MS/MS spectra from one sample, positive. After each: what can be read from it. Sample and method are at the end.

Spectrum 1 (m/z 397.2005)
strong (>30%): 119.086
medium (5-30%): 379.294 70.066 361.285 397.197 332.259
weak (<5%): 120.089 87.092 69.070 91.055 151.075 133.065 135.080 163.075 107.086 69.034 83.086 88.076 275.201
Small ions: 119.086 C9H11+, 70.066 C4H8N+. The spectrum may be mixed. It comes off at 405 s. CE 40.

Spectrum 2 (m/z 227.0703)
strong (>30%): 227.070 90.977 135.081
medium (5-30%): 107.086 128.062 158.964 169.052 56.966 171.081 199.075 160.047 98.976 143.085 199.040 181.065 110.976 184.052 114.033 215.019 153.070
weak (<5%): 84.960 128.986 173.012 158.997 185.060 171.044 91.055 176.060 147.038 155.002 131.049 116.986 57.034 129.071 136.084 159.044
Likely formula C14H10O3 ([M+H]+, ion C14H11O3+). The spectrum may be mixed. It comes off at 404 s. CE 40.

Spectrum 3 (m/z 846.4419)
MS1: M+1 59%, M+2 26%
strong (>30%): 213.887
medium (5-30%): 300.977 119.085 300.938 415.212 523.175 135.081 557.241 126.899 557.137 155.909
Small ions: 135.081 C9H11O+, 119.085 C9H11+. It comes off at 403 s. CE 40.

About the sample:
Species: Triticum aestivum
Instrument: Thermo Q Exactive HF-X Orbitrap
Extract: 80% methanol
Material: grain
Strain: Zhoumai 22
Method: positive polarity, C18
Sample metadata: sample source: wheat grains; cultivar: ZM22
Study: Comparative untargeted metabolomics analysis the wheat grains in cultivars zhengmai 7698 and zhoumai 22
